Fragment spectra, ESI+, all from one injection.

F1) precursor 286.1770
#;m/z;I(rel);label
1;56.048;0.02;
2;70.064;1.00;C4H8N+
3;71.067;0.06;
4;72.080;0.12;C4H10N+
5;74.023;0.02;
6;74.058;0.05;
7;84.082;0.04;
8;105.034;0.02;
9;110.035;0.02;
10;110.074;0.02;
11;115.086;0.03;
12;116.030;0.02;
13;141.112;0.02;
14;144.121;0.02;
15;147.107;0.02;
16;159.077;0.02;
17;167.116;0.02;
18;169.134;0.28;C9H17N2O+ loss of C4H7NO3
19;170.046;0.02;
20;170.138;0.02;
21;173.053;0.02;
22;175.117;0.02;
23;189.124;0.06;C8H17N2O3+ loss of C5H7NO
24;197.128;0.05;C10H17N2O2+ loss of C3H7NO2
25;209.022;0.02;
26;212.149;0.02;
27;225.158;0.02;
28;275.213;0.02;
ID: Tentatively Pro-Val-Ala, CC(NC(=O)C(NC(=O)C1CCCN1)C(C)C)C(=O)O or a related isomer (C13H23N3O4, [M+H]+). Likely class: Carboxylic acids and derivatives. Confidence 0.65. Elutes at 3.2 min.
Structure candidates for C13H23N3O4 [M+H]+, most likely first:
- Pro-Val-Ala, CC(NC(=O)C(NC(=O)C1CCCN1)C(C)C)C(=O)O, p=65%
- not listed, p=35%

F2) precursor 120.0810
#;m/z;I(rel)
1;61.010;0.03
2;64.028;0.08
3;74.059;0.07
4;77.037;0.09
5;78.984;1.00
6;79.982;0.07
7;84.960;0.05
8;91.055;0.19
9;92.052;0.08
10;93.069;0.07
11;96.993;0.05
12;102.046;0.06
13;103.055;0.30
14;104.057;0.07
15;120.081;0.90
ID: Ion formula C8H10N+; adduct and structure open. A better scan would help confirm this. Elutes at 3.2 min.

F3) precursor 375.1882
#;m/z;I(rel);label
1;70.028;0.14;C3H4NO+
2;70.066;0.08;C4H8N+
3;72.080;0.05;C4H10N+
4;84.044;0.40;C4H6NO+
5;84.080;0.23;
6;86.096;0.59;C5H12N+
7;87.100;0.05;
8;88.039;0.05;C3H6NO2+
9;96.080;0.04;C6H10N+
10;101.072;0.07;C4H9N2O+
11;102.056;0.05;
12;108.055;0.05;C5H6N3+
13;110.036;0.05;C4H4N3O+
14;110.072;0.05;C5H8N3+
15;129.069;0.05;
16;129.103;0.06;
17;130.050;0.63;C5H8NO3+
18;131.051;0.06;
19;147.077;1.00;C5H11N2O3+
20;148.080;0.06;
21;156.102;0.10;C8H14NO2+
22;184.114;0.04;
23;201.124;0.77;C9H17N2O3+ loss of C6H10N2O4
24;202.127;0.08;
25;209.092;0.09;C10H13N2O3+ loss of C5H14N2O4
26;227.123;0.06;C7H19N2O6+ loss of C8H8N2O
27;243.073;0.04;C8H11N4O5+ loss of C7H16O2
28;263.087;0.04;C9H15N2O7+ loss of C6H12N2
ID: Tentatively Asp-Ile-Gln, CCC(C)C(NC(=O)C(N)CC(=O)O)C(=O)NC(CCC(N)=O)C(=O)O or a related isomer (C15H26N4O7, [M+H]+). Likely class: Polypeptides. Confidence 0.51. Elutes at 3.3 min.
Structure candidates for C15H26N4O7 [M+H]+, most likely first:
- Asp-Ile-Gln, CCC(C)C(NC(=O)C(N)CC(=O)O)C(=O)NC(CCC(N)=O)C(=O)O, p=37%
- not listed, p=63%

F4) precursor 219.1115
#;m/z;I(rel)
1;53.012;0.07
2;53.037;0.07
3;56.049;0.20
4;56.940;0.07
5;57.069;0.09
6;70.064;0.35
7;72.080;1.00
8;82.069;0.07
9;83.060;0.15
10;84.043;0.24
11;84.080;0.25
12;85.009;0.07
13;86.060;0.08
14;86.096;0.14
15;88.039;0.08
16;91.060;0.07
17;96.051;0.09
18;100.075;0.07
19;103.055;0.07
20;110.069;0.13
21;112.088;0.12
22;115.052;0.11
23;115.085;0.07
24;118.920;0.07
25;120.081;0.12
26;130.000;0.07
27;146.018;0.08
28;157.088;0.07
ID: Fragments with one fitting formula: 120.081 C8H10N+, 103.055 C8H7+, 88.039 C3H6NO2+, 86.096 C5H12N+, 86.060 C4H8NO+, 84.080 C5H10N+, 72.080 C4H10N+. Commonly read as 84.080 (lysine or pipecolate immonium), though other structures fit. No formula scored well. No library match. Elutes at 3.3 min.

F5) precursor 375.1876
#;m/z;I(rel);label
1;69.070;0.06;C5H9+
2;70.029;0.11;C3H4NO+
3;70.065;0.07;C4H8N+
4;72.080;0.05;C4H10N+
5;84.044;0.54;C4H6NO+
6;84.081;0.21;C5H10N+
7;86.096;0.56;C5H12N+
8;88.039;0.13;C3H6NO2+
9;96.081;0.10;C6H10N+
10;101.071;0.12;C4H9N2O+
11;102.054;0.05;C4H8NO2+
12;110.035;0.16;C4H4N3O+
13;110.071;0.12;C5H8N3+
14;129.102;0.20;C6H13N2O+
15;130.050;0.58;C5H8NO3+
16;133.060;0.05;C4H9N2O3+
17;141.102;0.12;C7H13N2O+
18;147.077;0.78;C5H11N2O3+
19;148.060;0.05;C5H10NO4+
20;148.079;0.08;
21;156.102;0.09;C8H14NO2+
22;183.113;0.09;C9H15N2O2+ loss of C6H12N2O5
23;201.124;1.00;C9H17N2O3+ loss of C6H10N2O4
24;202.128;0.07;
25;227.114;0.05;C9H15N4O3+ loss of C6H12O4
26;229.119;0.09;C10H17N2O4+ loss of C5H10N2O3
27;235.082;0.06;C9H15O7+ loss of C6H12N4
28;244.130;0.08;
ID: Tentatively Asp-Ile-Gln, CCC(C)C(NC(=O)C(N)CC(=O)O)C(=O)NC(CCC(N)=O)C(=O)O or a related isomer (C15H26N4O7, [M+H]+). Likely class: Polypeptides. Confidence 0.51. Elutes at 3.3 min.
Structure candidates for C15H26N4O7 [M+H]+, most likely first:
- Asp-Ile-Gln, CCC(C)C(NC(=O)C(N)CC(=O)O)C(=O)NC(CCC(N)=O)C(=O)O, p=37%
- not listed, p=63%

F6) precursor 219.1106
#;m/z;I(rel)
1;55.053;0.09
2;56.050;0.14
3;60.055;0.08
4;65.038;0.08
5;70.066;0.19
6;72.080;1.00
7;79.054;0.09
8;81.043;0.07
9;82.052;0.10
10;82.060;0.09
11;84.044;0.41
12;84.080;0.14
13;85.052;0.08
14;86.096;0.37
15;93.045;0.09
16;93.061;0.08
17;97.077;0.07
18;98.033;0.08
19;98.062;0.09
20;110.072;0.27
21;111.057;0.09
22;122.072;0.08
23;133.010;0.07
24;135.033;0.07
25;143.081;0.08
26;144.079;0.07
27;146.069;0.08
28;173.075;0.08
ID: Fragments with one fitting formula: 97.077 C5H9N2+, 93.045 C5H5N2+, 84.080 C5H10N+, 84.044 C4H6NO+, 79.054 C6H7+, 56.050 C3H6N+. Commonly read as 84.044 (glutamate or glutamine fragment), though other structures fit. No formula scored well. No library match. Elutes at 3.3 min.

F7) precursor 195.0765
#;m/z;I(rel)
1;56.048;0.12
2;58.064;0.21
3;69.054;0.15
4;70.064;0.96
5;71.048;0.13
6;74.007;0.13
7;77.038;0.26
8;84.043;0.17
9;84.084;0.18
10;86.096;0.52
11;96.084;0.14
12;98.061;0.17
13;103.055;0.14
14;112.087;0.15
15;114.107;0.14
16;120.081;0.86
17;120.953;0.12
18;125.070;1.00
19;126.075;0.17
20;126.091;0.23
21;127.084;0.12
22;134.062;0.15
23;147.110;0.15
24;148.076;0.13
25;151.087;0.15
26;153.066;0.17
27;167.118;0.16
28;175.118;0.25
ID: Ion formula probably C9H11N2O3+. Elutes at 3.3 min.

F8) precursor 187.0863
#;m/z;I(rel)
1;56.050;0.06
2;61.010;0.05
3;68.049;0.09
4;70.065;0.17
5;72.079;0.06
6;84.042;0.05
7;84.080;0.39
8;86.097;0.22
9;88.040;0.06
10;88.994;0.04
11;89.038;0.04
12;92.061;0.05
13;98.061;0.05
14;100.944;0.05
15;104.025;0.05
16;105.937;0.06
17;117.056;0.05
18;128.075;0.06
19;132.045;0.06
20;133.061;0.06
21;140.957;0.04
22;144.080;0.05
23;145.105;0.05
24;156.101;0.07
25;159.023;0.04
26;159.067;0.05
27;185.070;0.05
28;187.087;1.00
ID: Ion formula probably C11H11N2O+. A better scan would help confirm this. Elutes at 3.3 min.

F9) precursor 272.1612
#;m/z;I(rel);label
1;55.055;0.13;C4H7+
2;56.049;0.07;C3H6N+
3;57.032;0.06;
4;66.034;0.06;C4H4N+
5;70.064;1.00;
6;72.080;0.37;C4H10N+
7;74.059;0.08;
8;81.046;0.06;C4H5N2+ loss of C8H17NO4
9;83.061;0.11;C4H7N2+ loss of C8H15NO4
10;84.044;0.34;C4H6NO+ loss of C8H16N2O3
11;84.082;0.16;
12;85.085;0.06;
13;86.097;0.12;C5H12N+ loss of C7H10N2O4
14;93.065;0.06;C2H9N2O2+ loss of C10H13NO2
15;98.097;0.10;C6H12N+ loss of C6H10N2O4
16;102.056;0.07;C4H8NO2+ loss of C8H14N2O2
17;110.070;0.19;
18;112.076;0.06;C6H10NO+ loss of C6H12N2O3
19;129.103;0.31;C6H13N2O+ loss of C6H9NO3
20;140.082;0.07;C6H10N3O+ loss of C6H12O3
21;155.081;0.19;C7H11N2O2+ loss of C5H11NO2
22;158.091;0.07;
23;169.133;0.18;C9H17N2O+ loss of C3H5NO3
24;173.093;1.00;C7H13N2O3+ loss of C5H9NO
25;174.073;0.07;
26;174.096;0.09;
27;181.067;0.08;
28;221.111;0.09;
ID: Ion C12H22N3O4+, likely [M+H]+ of C12H21N3O4; structure open. A better scan would help confirm this. Confidence 0.76. Elutes at 3.3 min.
Structure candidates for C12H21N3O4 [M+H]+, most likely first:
- Val-Pro-Gly, CC(C)C(N)C(=O)N1CCCC1C(=O)NCC(=O)O, p=31%
- Val-Gly-Pro, CC(C)C(N)C(=O)NCC(=O)N1CCCC1C(=O)O, p=6%
- not listed, p=63%

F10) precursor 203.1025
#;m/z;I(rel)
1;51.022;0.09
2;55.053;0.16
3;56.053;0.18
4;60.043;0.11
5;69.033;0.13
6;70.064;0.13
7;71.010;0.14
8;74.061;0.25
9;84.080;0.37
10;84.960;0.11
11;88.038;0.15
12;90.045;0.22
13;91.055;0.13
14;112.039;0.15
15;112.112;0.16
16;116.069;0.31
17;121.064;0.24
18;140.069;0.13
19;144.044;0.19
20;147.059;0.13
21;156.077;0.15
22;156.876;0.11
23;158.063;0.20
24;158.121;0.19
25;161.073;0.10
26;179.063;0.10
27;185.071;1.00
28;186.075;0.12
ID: Ion formula probably C8H15N2O4+. A better scan would help confirm this. Elutes at 3.3 min.

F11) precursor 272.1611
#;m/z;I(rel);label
1;55.054;0.41;C4H7+
2;56.049;0.08;C3H6N+
3;57.057;0.08;
4;70.065;1.00;C4H8N+
5;72.080;0.52;
6;74.008;0.07;
7;74.059;0.15;
8;81.043;0.12;
9;81.051;0.09;
10;83.060;0.14;C4H7N2+ loss of C8H15NO4
11;84.043;0.24;
12;84.079;0.18;
13;86.095;0.09;
14;95.060;0.09;C5H7N2+ loss of C7H15NO4
15;98.060;0.08;C5H8NO+ loss of C7H14N2O3
16;98.096;0.10;C6H12N+ loss of C6H10N2O4
17;105.044;0.06;C6H5N2+ loss of C6H17NO4
18;110.072;0.43;C5H8N3+ loss of C7H14O4
19;120.953;0.07;
20;126.054;0.07;C6H8NO2+ loss of C6H14N2O2
21;129.102;0.15;C6H13N2O+ loss of C6H9NO3
22;155.082;0.10;C7H11N2O2+ loss of C5H11NO2
23;156.076;0.10;
24;166.100;0.07;
25;169.134;0.10;C9H17N2O+ loss of C3H5NO3
26;173.093;1.00;C7H13N2O3+ loss of C5H9NO
27;174.097;0.09;
28;208.070;0.07;
ID: Ion formula probably C12H22N3O4+. Confidence 0.64. Elutes at 3.3 min.

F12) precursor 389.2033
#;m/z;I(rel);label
1;84.044;0.26;C4H6NO+
2;84.081;0.01;
3;86.096;0.56;C5H12N+
4;87.100;0.02;
5;101.071;0.06;C4H9N2O+
6;102.055;0.10;C4H8NO2+
7;120.082;0.02;
8;129.065;0.02;
9;129.101;0.01;
10;130.050;0.34;C5H8NO3+
11;131.053;0.02;
12;147.077;1.00;C5H11N2O3+
13;148.060;0.05;C5H10NO4+
14;148.080;0.05;
15;195.077;0.03;
16;212.104;0.01;
17;213.086;0.01;
18;215.140;0.34;C10H19N2O3+ loss of C6H10N2O4
19;216.143;0.04;
20;223.071;0.02;
21;240.099;0.03;
22;241.082;0.12;C10H13N2O5+ loss of C6H16N2O2
23;243.134;0.11;C11H19N2O4+ loss of C5H10N2O3
24;244.138;0.02;
25;258.109;0.22;C10H16N3O5+ loss of C6H13NO2
26;259.114;0.02;
27;276.121;0.05;
ID: Tentatively Leu-Glu-Gln, CC(C)CC(N)C(=O)NC(CCC(=O)O)C(=O)NC(CCC(N)=O)C(=O)O or a related isomer (C16H28N4O7, [M+H]+). Confidence 0.50. Elutes at 3.3 min.
Structure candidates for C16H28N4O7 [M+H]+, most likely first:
- Leu-Glu-Gln, CC(C)CC(N)C(=O)NC(CCC(=O)O)C(=O)NC(CCC(N)=O)C(=O)O, p=9%
- Ile-Glu-Gln, CCC(C)C(N)C(=O)NC(CCC(=O)O)C(=O)NC(CCC(N)=O)C(=O)O, p=6%
- not listed, p=85%

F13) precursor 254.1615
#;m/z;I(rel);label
1;68.049;0.03;
2;70.065;0.50;C4H8N+ loss of C7H12N4O2
3;71.068;0.02;
4;77.038;0.05;C6H5+ loss of C5H15N5O2
5;82.066;0.04;
6;84.081;0.02;
7;91.055;0.03;
8;98.060;0.19;C5H8NO+ loss of C6H12N4O
9;99.067;0.04;
10;103.056;0.07;
11;112.088;0.03;
12;120.081;0.47;C8H10N+ loss of C3H10N4O2
13;121.085;0.04;
14;122.096;0.04;C8H12N+ loss of C3H8N4O2
15;125.071;0.18;C6H9N2O+ loss of C5H11N3O
16;150.092;0.03;
17;153.066;0.02;
18;154.074;0.03;
19;166.135;0.06;
20;167.118;0.38;C9H15N2O+ loss of C2H5N3O
21;168.121;0.03;
22;177.104;0.03;
23;194.129;0.44;C10H16N3O+ loss of CH4N2O
24;195.113;1.00;C10H15N2O2+ loss of CH5N3
25;196.117;0.07;
26;220.109;0.05;
27;237.135;0.05;C11H17N4O2+ loss of NH3
28;254.162;0.38;C11H20N5O2+ (precursor)
ID: Tentatively Verpacamide A, NC(N)=NCCCC1NC(=O)C2CCCN2C1=O or a related isomer (C11H19N5O2, [M+H]+). Confidence 0.55. Elutes at 3.3 min.
Structure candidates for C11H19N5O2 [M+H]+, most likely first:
- Verpacamide A, NC(N)=NCCCC1NC(=O)C2CCCN2C1=O, p=55%
- not listed, p=45%

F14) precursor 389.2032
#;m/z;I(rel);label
1;56.050;0.02;
2;84.044;0.66;C4H6NO+
3;84.080;0.02;
4;85.048;0.06;
5;86.096;0.98;C5H12N+
6;87.100;0.05;
7;101.072;0.12;C4H9N2O+
8;102.055;0.18;C4H8NO2+
9;120.082;0.05;
10;129.067;0.06;C5H9N2O2+
11;130.050;0.56;C5H8NO3+
12;147.077;1.00;C5H11N2O3+
13;148.060;0.05;C5H10NO4+
14;148.080;0.09;
15;149.081;0.02;
16;195.077;0.02;
17;212.104;0.03;
18;213.089;0.03;
19;215.140;0.42;C10H19N2O3+ loss of C6H10N2O4
20;216.144;0.04;
21;223.071;0.03;
22;240.099;0.06;
23;241.083;0.19;C10H13N2O5+ loss of C6H16N2O2
24;242.088;0.02;
25;243.134;0.12;C11H19N2O4+ loss of C5H10N2O3
26;258.109;0.25;C10H16N3O5+ loss of C6H13NO2
27;259.112;0.02;
28;276.120;0.03;
ID: Tentatively Leu-Glu-Gln, CC(C)CC(N)C(=O)NC(CCC(=O)O)C(=O)NC(CCC(N)=O)C(=O)O or a related isomer (C16H28N4O7, [M+H]+). Confidence 0.50. Elutes at 3.3 min.
Structure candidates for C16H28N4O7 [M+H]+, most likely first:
- Leu-Glu-Gln, CC(C)CC(N)C(=O)NC(CCC(=O)O)C(=O)NC(CCC(N)=O)C(=O)O, p=9%
- Ile-Glu-Gln, CCC(C)C(N)C(=O)NC(CCC(=O)O)C(=O)NC(CCC(N)=O)C(=O)O, p=6%
- not listed, p=85%

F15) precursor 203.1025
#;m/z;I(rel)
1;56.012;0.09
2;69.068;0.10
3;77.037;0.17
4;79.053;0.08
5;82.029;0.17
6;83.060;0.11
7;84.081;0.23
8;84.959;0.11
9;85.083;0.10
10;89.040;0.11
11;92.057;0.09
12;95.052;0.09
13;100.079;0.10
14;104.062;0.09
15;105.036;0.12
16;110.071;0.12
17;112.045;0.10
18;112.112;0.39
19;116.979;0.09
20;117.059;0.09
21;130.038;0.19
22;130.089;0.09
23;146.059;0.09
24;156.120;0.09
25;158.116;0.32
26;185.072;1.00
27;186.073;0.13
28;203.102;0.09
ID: Ion formula probably C8H15N2O4+. A better scan would help confirm this. Much of the strong signal is not assigned to this ion. Elutes at 3.3 min.

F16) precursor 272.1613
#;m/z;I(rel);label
1;55.054;0.09;C4H7+
2;60.045;0.07;C2H6NO+
3;70.027;0.06;
4;70.065;1.00;C4H8N+
5;71.069;0.09;
6;72.080;0.39;
7;81.069;0.05;C6H9+ loss of C6H13N3O4
8;83.060;0.06;C4H7N2+ loss of C8H15NO4
9;84.045;0.30;C4H6NO+ loss of C8H16N2O3
10;84.081;0.28;C5H10N+ loss of C7H12N2O4
11;86.095;0.17;
12;110.072;0.21;C5H8N3+ loss of C7H14O4
13;127.084;0.06;
14;129.095;0.05;
15;131.081;0.07;C5H11N2O2+ loss of C7H11NO2
16;137.007;0.05;
17;137.108;0.05;C8H13N2+ loss of C4H9NO4
18;141.068;0.05;
19;147.113;0.06;C6H15N2O2+ loss of C6H7NO2
20;154.063;0.07;
21;156.078;0.06;
22;173.092;0.77;C7H13N2O3+ loss of C5H9NO
23;174.097;0.14;
24;175.119;0.06;
25;225.101;0.09;
26;226.117;0.06;
27;227.140;0.06;C11H19N2O3+ loss of CH3NO
28;253.136;0.06;
ID: Ion formula probably C12H22N3O4+. Likely class: Carboxylic acids and derivatives. Confidence 0.60. Elutes at 3.4 min.
Structure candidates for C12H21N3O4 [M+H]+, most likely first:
- Val-Pro-Gly, CC(C)C(N)C(=O)N1CCCC1C(=O)NCC(=O)O, p=20%
- Vazabitide A, CC(C)C(N)C(=O)NC(C(=O)O)C1CC(O)C2CN21, p=6%
- not listed, p=74%

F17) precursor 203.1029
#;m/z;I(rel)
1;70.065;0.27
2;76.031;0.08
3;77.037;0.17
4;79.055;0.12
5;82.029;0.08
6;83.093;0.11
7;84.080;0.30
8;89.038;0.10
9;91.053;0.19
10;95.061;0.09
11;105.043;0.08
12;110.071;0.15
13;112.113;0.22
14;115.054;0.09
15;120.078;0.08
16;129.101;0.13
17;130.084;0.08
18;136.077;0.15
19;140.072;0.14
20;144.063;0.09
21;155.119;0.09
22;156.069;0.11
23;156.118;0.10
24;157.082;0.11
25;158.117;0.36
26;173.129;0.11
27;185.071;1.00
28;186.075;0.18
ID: Ion formula probably C8H15N2O4+. Elutes at 3.4 min.

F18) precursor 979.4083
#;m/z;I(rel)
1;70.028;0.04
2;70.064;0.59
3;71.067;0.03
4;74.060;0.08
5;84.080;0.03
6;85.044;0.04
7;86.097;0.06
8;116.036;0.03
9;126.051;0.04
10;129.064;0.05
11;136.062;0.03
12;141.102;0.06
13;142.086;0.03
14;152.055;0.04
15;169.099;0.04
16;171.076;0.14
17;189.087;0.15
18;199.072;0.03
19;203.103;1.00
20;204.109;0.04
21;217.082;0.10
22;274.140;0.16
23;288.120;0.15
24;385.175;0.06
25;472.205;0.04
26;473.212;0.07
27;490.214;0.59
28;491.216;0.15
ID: Fragments with one fitting formula: 171.076 C7H11N2O3+, 141.102 C7H13N2O+, 86.097 C5H12N+, 74.060 C3H8NO+. No formula scored well. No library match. Elutes at 3.4 min.

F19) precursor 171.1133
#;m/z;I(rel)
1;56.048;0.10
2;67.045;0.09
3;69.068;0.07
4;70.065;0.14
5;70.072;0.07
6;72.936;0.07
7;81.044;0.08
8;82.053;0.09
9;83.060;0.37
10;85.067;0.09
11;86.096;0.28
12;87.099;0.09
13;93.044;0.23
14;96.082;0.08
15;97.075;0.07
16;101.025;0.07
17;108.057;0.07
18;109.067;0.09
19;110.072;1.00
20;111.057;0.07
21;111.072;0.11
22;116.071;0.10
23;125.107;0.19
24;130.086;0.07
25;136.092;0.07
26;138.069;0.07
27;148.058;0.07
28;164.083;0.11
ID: Ion formula C8H15N2O2+; adduct and structure open. A better scan would help confirm this. Elutes at 3.4 min.

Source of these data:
Organism: Pseudomonas aeruginosa
Acquired on: timsTOF Pro
Preparation in this study: Cell pellets extracted in methanol with internal standards, dried, resuspended in 50% acetonitrile with 0.1% formic acid; reversed-phase C18 UHPLC on a Bruker timsTOF Pro, ESI positive.
Time: grown to OD600 about 2
Strain: isolate F2030
Material: bacterial cell pellet
Method: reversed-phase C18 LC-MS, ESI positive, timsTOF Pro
Medium: LB medium
Extract: methanol
Title: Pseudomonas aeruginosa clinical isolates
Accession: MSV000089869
